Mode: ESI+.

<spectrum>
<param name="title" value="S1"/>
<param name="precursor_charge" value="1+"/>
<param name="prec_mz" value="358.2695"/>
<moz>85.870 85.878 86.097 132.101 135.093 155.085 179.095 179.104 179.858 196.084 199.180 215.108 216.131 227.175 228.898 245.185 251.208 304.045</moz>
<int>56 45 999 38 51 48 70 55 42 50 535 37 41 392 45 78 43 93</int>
<annotation>"" "" "C5H12N+" "" "" "C12H11+" "" "" "" "" "C11H23N2O+" "" "" "C12H23N2O2+" "" "C12H25N2O3+" "" ""</annotation>
</spectrum>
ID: Ion C18H36N3O4+, likely [M+H]+ of C18H35N3O4; structure open. RT = 8.4 min.
Structure candidates for C18H35N3O4 [M+H]+, most likely first: Leu-leu-leu, CC(C)CC(N)C(=O)NC(CC(C)C)C(=O)NC(CC(C)C)C(=O)O (0.15); Ile-Ile-Ile, CCC(C)C(N)C(=O)NC(C(=O)NC(C(=O)O)C(C)CC)C(C)CC (0.04); other (0.81)

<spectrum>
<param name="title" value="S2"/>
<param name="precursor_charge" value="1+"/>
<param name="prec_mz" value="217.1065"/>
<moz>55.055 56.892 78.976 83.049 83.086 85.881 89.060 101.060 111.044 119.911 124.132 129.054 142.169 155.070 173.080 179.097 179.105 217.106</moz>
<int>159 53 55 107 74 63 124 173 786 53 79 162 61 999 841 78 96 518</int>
<annotation>"C4H7+" "" "" "C5H7O+" "C6H11+" "" "C4H9O2+" "C5H9O2+" "C6H7O2+" "" "" "C6H9O3+ (loss of C4H8O2)" "" "C8H11O3+ (loss of C2H6O2)" "C8H13O4+ (loss of C2H4O)" "" "" "C10H17O5+ (precursor)"</annotation>
</spectrum>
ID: Tentatively Lactone G (AA-DEG), O=C1CCCCC(=O)OCCOCCO1 (C10H16O5, [M+H]+). RT = 8.2 min.
Structure candidates for C10H16O5 [M+H]+, most likely first: Lactone G (AA-DEG), O=C1CCCCC(=O)OCCOCCO1 (0.52); other (0.48)

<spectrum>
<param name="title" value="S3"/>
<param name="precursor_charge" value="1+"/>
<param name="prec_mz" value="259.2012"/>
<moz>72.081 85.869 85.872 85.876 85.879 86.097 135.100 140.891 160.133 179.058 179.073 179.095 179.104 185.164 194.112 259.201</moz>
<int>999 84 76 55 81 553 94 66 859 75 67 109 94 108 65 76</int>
<annotation>"C4H10N+" "" "" "" "" "C5H12N+" "" "" "C8H18NO2+ (loss of C5H9NO)" "" "" "" "" "C10H21N2O+ (loss of C3H6O2)" "" "C13H27N2O3+ (precursor)"</annotation>
</spectrum>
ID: Ion C13H27N2O3+, likely [M+H]+ of C13H26N2O3; structure open. A better scan would help confirm this. RT = 8.8 min.
Structure candidates for C13H26N2O3 [M+H]+, most likely first: Leu-leu-ome, COC(=O)C(CC(C)C)NC(=O)C(N)CC(C)C (0.18); CCC(C)C(NC(=O)C(N)CC(C)C)C(=O)OC (in silico) (0.08); methyl 2-(3-isopentylureido)-3-methylpentanoate, CCC(C)C(NC(=O)NCCC(C)C)C(=O)OC (0.05); other (0.69)

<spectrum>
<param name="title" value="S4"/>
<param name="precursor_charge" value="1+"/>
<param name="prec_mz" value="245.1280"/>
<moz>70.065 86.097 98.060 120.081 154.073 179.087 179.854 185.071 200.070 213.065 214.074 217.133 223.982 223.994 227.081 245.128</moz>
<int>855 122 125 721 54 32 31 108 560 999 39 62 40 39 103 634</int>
<annotation>"C4H8N+" "C5H12N+" "C5H8NO+" "C8H10N+" "" "" "" "C11H9N2O+ (loss of C3H8O)" "C12H10NO2+ (loss of C2H7N)" "" "" "C13H17N2O+ (loss of CO)" "" "" "" "C14H17N2O2+ (precursor)"</annotation>
</spectrum>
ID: The ion is C14H17N2O2+. Class: Carboxylic acids and derivatives. RT = 8.4 min

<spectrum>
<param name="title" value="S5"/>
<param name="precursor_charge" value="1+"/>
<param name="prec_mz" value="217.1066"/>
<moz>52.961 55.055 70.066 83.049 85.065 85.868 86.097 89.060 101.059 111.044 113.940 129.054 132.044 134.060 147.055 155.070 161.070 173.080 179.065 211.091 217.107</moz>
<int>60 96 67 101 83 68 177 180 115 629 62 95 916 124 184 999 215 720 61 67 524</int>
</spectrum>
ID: Small ions: 173.080 C8H13O4+, 155.070 C8H11O3+, 129.054 C6H9O3+, 111.044 C6H7O2+, 101.059 C5H9O2+, 89.060 C4H9O2+, 86.097 C5H12N+, 85.065 C5H9O+, 83.049 C5H7O+. RT = 8.2 min

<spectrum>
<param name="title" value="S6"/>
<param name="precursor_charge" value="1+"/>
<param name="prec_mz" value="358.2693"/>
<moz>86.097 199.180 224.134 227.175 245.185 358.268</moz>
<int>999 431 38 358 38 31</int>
<annotation>"C5H12N+" "C11H23N2O+" "" "C12H23N2O2+" "" "C18H36N3O4+ (precursor)"</annotation>
</spectrum>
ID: Ion C18H36N3O4+, likely [M+H]+ of C18H35N3O4; structure open. RT = 8.4 min.
Structure candidates for C18H35N3O4 [M+H]+, most likely first: Leu-leu-leu, CC(C)CC(N)C(=O)NC(CC(C)C)C(=O)NC(CC(C)C)C(=O)O (0.15); Ile-Ile-Ile, CCC(C)C(N)C(=O)NC(C(=O)NC(C(=O)O)C(C)CC)C(C)CC (0.04); other (0.81)

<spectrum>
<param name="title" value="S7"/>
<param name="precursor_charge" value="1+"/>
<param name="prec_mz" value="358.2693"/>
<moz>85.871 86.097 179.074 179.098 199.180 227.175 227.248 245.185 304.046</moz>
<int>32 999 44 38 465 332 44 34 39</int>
<annotation>"" "C5H12N+" "" "" "C11H23N2O+" "C12H23N2O2+" "C14H31N2+" "" ""</annotation>
</spectrum>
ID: Ion C18H36N3O4+, likely [M+H]+ of C18H35N3O4; structure open. RT = 8.7 min.
Structure candidates for C18H35N3O4 [M+H]+, most likely first: Leu-leu-leu, CC(C)CC(N)C(=O)NC(CC(C)C)C(=O)NC(CC(C)C)C(=O)O (0.15); Ile-Ile-Ile, CCC(C)C(N)C(=O)NC(C(=O)NC(C(=O)O)C(C)CC)C(C)CC (0.04); other (0.81)

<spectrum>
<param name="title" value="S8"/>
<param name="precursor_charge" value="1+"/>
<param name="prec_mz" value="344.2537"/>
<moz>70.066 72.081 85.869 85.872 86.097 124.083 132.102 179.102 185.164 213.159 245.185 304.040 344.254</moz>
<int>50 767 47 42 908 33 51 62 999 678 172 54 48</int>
<annotation>"C4H8N+" "C4H10N+" "" "" "C5H12N+" "" "C6H14NO2+" "C6H15N2O4+" "C10H21N2O+" "C11H21N2O2+" "C12H25N2O3+ (loss of C5H9NO)" "" "C17H34N3O4+ (precursor)"</annotation>
</spectrum>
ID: Tentatively Val-Leu-Ile, CCC(C)C(NC(=O)C(CC(C)C)NC(=O)C(N)C(C)C)C(=O)O or a related isomer (C17H33N3O4, [M+H]+). Class: Polypeptides. RT = 8.2 min.
Structure candidates for C17H33N3O4 [M+H]+, most likely first: Val-Ile-Ile, CCC(C)C(NC(=O)C(NC(=O)C(N)C(C)C)C(C)CC)C(=O)O (0.06); Val-Ile-Leu, CCC(C)C(NC(=O)C(N)C(C)C)C(=O)NC(CC(C)C)C(=O)O (0.04); Val-Leu-Ile, CCC(C)C(NC(=O)C(CC(C)C)NC(=O)C(N)C(C)C)C(=O)O (0.03); other (0.87)

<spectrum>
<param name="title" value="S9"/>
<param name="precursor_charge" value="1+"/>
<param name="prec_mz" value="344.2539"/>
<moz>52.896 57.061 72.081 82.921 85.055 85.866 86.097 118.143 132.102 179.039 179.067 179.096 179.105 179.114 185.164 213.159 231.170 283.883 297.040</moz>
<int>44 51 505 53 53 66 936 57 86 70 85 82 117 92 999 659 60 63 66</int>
<annotation>"" "" "C4H10N+" "" "" "" "C5H12N+" "" "C6H14NO2+" "" "" "" "C9H13N3O+•" "" "C10H21N2O+" "C11H21N2O2+" "C11H23N2O3+" "" ""</annotation>
</spectrum>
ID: Tentatively Val-Leu-Ile, CCC(C)C(NC(=O)C(CC(C)C)NC(=O)C(N)C(C)C)C(=O)O or a related isomer (C17H33N3O4, [M+H]+). Class: Polypeptides. RT = 8.2 min.
Structure candidates for C17H33N3O4 [M+H]+, most likely first: Val-Ile-Ile, CCC(C)C(NC(=O)C(NC(=O)C(N)C(C)C)C(C)CC)C(=O)O (0.06); Val-Ile-Leu, CCC(C)C(NC(=O)C(N)C(C)C)C(=O)NC(CC(C)C)C(=O)O (0.04); Val-Leu-Ile, CCC(C)C(NC(=O)C(CC(C)C)NC(=O)C(N)C(C)C)C(=O)O (0.03); other (0.87)

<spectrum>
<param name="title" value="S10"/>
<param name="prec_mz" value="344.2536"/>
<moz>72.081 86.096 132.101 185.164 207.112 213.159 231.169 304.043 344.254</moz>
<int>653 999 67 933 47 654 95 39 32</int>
<annotation>"C4H10N+" "C5H12N+" "C6H14NO2+" "C10H21N2O+" "" "C11H21N2O2+" "C11H23N2O3+" "" "C17H34N3O4+ (precursor)"</annotation>
</spectrum>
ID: Tentatively Val-Leu-Ile, CCC(C)C(NC(=O)C(CC(C)C)NC(=O)C(N)C(C)C)C(=O)O or a related isomer (C17H33N3O4, [M+H]+). Class: Polypeptides. RT = 8.3 min.
Structure candidates for C17H33N3O4 [M+H]+, most likely first: Val-Ile-Ile, CCC(C)C(NC(=O)C(NC(=O)C(N)C(C)C)C(C)CC)C(=O)O (0.06); Val-Ile-Leu, CCC(C)C(NC(=O)C(N)C(C)C)C(=O)NC(CC(C)C)C(=O)O (0.04); Val-Leu-Ile, CCC(C)C(NC(=O)C(CC(C)C)NC(=O)C(N)C(C)C)C(=O)O (0.03); other (0.87)

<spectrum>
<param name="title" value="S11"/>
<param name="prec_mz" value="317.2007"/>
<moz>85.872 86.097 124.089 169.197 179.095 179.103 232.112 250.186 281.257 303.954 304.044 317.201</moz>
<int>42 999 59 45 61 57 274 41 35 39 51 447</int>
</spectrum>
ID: Candidate ion formulas, none certain: C22H25N2+ (score 0.72, explains 44%). If right, neutral C22H24N2, [M+H]+. Assuming C22H25N2+: peaks explained: 232.112 C17H14N+, 86.097 C5H12N+. RT = 8.5 min

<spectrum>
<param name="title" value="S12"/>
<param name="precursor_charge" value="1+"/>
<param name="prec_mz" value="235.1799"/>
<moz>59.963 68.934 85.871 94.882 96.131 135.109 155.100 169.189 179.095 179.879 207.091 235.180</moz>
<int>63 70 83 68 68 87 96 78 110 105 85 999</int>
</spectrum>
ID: Best ion formula, uncertain: C14H23N2O+. A better scan would help confirm this. RT = 8.8 min

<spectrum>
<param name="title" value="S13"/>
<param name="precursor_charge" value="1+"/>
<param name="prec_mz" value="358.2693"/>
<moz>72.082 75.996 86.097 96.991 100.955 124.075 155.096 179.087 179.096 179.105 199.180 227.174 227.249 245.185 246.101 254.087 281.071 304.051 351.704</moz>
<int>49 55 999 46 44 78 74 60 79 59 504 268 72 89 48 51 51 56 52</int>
<annotation>"" "" "C5H12N+" "C4HO3+" "" "C7H10NO+" "" "" "" "" "C11H23N2O+" "C12H23N2O2+" "" "C12H25N2O3+" "" "" "" "" ""</annotation>
</spectrum>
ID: Ion C18H36N3O4+, likely [M+H]+ of C18H35N3O4; structure open. RT = 8.6 min.
Structure candidates for C18H35N3O4 [M+H]+, most likely first: Leu-leu-leu, CC(C)CC(N)C(=O)NC(CC(C)C)C(=O)NC(CC(C)C)C(=O)O (0.15); Ile-Ile-Ile, CCC(C)C(N)C(=O)NC(C(=O)NC(C(=O)O)C(C)CC)C(C)CC (0.04); other (0.81)

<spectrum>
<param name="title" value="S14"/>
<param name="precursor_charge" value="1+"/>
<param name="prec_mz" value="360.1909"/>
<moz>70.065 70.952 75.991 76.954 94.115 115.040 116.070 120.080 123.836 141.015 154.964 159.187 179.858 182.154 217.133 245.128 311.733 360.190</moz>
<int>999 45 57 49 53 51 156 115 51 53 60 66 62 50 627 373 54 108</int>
<annotation>"C4H8N+" "" "" "" "" "" "C5H10NO2+" "C8H10N+" "" "" "" "" "" "C11H20NO+" "C13H17N2O+" "C14H17N2O2+" "" "C19H26N3O4+ (precursor)"</annotation>
</spectrum>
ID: Likely Pro-Phe-Pro, O=C(NC(Cc1ccccc1)C(=O)N1CCCC1C(=O)O)C1CCCN1 or a close isomer (C19H25N3O4, [M+H]+). Class: Polypeptides. RT = 8.0 min.
Structure candidates for C19H25N3O4 [M+H]+, most likely first: Pro-Phe-Pro, O=C(NC(Cc1ccccc1)C(=O)N1CCCC1C(=O)O)C1CCCN1 (0.73); Phe-Pro-Pro, NC(Cc1ccccc1)C(=O)N1CCCC1C(=O)N1CCCC1C(=O)O (0.05); other (0.22)

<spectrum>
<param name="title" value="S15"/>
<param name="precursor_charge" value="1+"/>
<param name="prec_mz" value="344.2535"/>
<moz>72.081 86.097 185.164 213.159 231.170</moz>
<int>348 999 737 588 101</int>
<annotation>"C4H10N+" "C5H12N+" "C10H21N2O+" "C11H21N2O2+" "C11H23N2O3+"</annotation>
</spectrum>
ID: Tentatively Val-Leu-Ile, CCC(C)C(NC(=O)C(CC(C)C)NC(=O)C(N)C(C)C)C(=O)O or a related isomer (C17H33N3O4, [M+H]+). Class: Polypeptides. RT = 8.0 min.
Structure candidates for C17H33N3O4 [M+H]+, most likely first: Val-Ile-Ile, CCC(C)C(NC(=O)C(NC(=O)C(N)C(C)C)C(C)CC)C(=O)O (0.06); Val-Ile-Leu, CCC(C)C(NC(=O)C(N)C(C)C)C(=O)NC(CC(C)C)C(=O)O (0.04); Val-Leu-Ile, CCC(C)C(NC(=O)C(CC(C)C)NC(=O)C(N)C(C)C)C(=O)O (0.03); other (0.87)

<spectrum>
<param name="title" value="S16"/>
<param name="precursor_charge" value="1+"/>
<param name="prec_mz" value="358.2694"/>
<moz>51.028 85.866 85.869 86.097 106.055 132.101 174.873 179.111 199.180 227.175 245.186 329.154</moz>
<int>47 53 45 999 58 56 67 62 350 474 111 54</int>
<annotation>"" "" "" "C5H12N+" "" "C6H14NO2+" "" "" "C11H23N2O+" "C12H23N2O2+" "C12H25N2O3+" ""</annotation>
</spectrum>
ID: Ion C18H36N3O4+, likely [M+H]+ of C18H35N3O4; structure open. RT = 8.5 min.
Structure candidates for C18H35N3O4 [M+H]+, most likely first: Leu-leu-leu, CC(C)CC(N)C(=O)NC(CC(C)C)C(=O)NC(CC(C)C)C(=O)O (0.15); Ile-Ile-Ile, CCC(C)C(N)C(=O)NC(C(=O)NC(C(=O)O)C(C)CC)C(C)CC (0.04); other (0.81)

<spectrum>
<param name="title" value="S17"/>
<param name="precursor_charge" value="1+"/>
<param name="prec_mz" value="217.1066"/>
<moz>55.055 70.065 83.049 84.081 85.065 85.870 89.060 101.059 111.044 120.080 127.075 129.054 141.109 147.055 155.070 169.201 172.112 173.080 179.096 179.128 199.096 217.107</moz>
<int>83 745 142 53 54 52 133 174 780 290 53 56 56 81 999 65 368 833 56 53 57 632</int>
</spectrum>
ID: Small ions: 173.080 C8H13O4+, 155.070 C8H11O3+, 129.054 C6H9O3+, 127.075 C7H11O2+, 120.080 C8H10N+, 111.044 C6H7O2+, 101.059 C5H9O2+, 89.060 C4H9O2+, 85.065 C5H9O+, 84.081 C5H10N+, 83.049 C5H7O+, 70.065 C4H8N+. RT = 8.1 min

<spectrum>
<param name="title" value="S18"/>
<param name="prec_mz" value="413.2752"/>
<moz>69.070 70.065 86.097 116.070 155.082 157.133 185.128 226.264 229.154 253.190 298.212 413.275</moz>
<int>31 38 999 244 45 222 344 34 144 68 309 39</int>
<annotation>"" "" "C5H12N+" "C5H10NO2+" "C7H11N2O2+" "C8H17N2O+" "C9H17N2O2+" "" "C11H21N2O3+" "C14H25N2O2+" "C15H28N3O3+" "C20H37N4O5+ (precursor)"</annotation>
</spectrum>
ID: Tentatively CCC(C)C(N)C(=O)NC(CC(C)C)C(=O)NC(C)C(=O)N1CCCC1C(=O)O or a related isomer (C20H36N4O5, [M+H]+). Class: Polypeptides. RT = 8.2 min

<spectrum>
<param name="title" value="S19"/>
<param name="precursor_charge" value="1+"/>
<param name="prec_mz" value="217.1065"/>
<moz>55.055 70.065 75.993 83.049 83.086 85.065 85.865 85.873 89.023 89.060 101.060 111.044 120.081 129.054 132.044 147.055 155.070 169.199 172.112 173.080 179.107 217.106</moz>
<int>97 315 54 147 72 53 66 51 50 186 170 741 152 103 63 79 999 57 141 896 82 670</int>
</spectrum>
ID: Small ions: 173.080 C8H13O4+, 155.070 C8H11O3+, 129.054 C6H9O3+, 120.081 C8H10N+, 111.044 C6H7O2+, 101.060 C5H9O2+, 89.060 C4H9O2+, 85.065 C5H9O+, 83.086 C6H11+, 83.049 C5H7O+, 70.065 C4H8N+. RT = 8.1 min

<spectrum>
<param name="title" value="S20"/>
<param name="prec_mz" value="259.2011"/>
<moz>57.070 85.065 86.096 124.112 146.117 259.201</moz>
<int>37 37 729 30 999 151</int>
<annotation>"" "" "C5H12N+" "" "C7H16NO2+" "C13H27N2O3+ (precursor)"</annotation>
</spectrum>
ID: Ion C13H27N2O3+, likely [M+H]+ of C13H26N2O3; structure open. Class: Carboxylic acids and derivatives. RT = 8.3 min.
Structure candidates for C13H26N2O3 [M+H]+, most likely first: Leu-leu-ome, COC(=O)C(CC(C)C)NC(=O)C(N)CC(C)C (0.13); methyl 2-(3-isopentylureido)-3-methylpentanoate, CCC(C)C(NC(=O)NCCC(C)C)C(=O)OC (0.08); other (0.79)

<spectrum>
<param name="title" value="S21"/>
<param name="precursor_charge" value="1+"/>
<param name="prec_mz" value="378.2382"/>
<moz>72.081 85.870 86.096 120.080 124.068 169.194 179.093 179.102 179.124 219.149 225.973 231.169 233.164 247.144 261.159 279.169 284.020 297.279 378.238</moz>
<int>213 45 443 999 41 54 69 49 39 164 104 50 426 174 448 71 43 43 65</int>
<annotation>"C4H10N+" "" "C5H12N+" "C8H10N+" "" "C12H25+" "" "C6H15N2O4+" "" "C13H19N2O+" "" "C11H23N2O3+" "C14H21N2O+" "C14H19N2O2+" "C15H21N2O2+" "C15H23N2O3+ (loss of C5H9NO)" "" "" "C20H32N3O4+ (precursor)"</annotation>
</spectrum>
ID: Tentatively Ile-Val-Phe, CCC(C)C(N)C(=O)NC(C(=O)NC(Cc1ccccc1)C(=O)O)C(C)C or a related isomer (C20H31N3O4, [M+H]+). Class: Polypeptides. A better scan would help confirm this. RT = 8.6 min.
Structure candidates for C20H31N3O4 [M+H]+, most likely first: Ile-Val-Phe, CCC(C)C(N)C(=O)NC(C(=O)NC(Cc1ccccc1)C(=O)O)C(C)C (0.36); Leu-Val-Phe, CC(C)CC(N)C(=O)NC(C(=O)NC(Cc1ccccc1)C(=O)O)C(C)C (0.04); other (0.60)

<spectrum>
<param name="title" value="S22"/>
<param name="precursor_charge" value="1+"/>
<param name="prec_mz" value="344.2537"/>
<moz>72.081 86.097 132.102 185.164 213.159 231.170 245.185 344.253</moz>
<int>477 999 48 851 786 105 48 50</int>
<annotation>"C4H10N+" "C5H12N+" "C6H14NO2+" "C10H21N2O+" "C11H21N2O2+" "C11H23N2O3+" "C12H25N2O3+ (loss of C5H9NO)" "C17H34N3O4+ (precursor)"</annotation>
</spectrum>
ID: Tentatively Val-Leu-Ile, CCC(C)C(NC(=O)C(CC(C)C)NC(=O)C(N)C(C)C)C(=O)O or a related isomer (C17H33N3O4, [M+H]+). Class: Polypeptides. RT = 8.1 min.
Structure candidates for C17H33N3O4 [M+H]+, most likely first: Val-Ile-Ile, CCC(C)C(NC(=O)C(NC(=O)C(N)C(C)C)C(C)CC)C(=O)O (0.06); Val-Ile-Leu, CCC(C)C(NC(=O)C(N)C(C)C)C(=O)NC(CC(C)C)C(=O)O (0.04); Val-Leu-Ile, CCC(C)C(NC(=O)C(CC(C)C)NC(=O)C(N)C(C)C)C(=O)O (0.03); other (0.87)

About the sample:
Sample: method: positive ionization, MS/MS, C18 HPLC-HRMS; run type: pooled QC
Study: Comparative metabolomics with Metaboseek reveals functions of peroxisomal alpha-oxidation in C. elegans
Tags: metabolomics, C. elegans, alpha-oxidation, beta-oxidation, peroxisome, comparative
Accession: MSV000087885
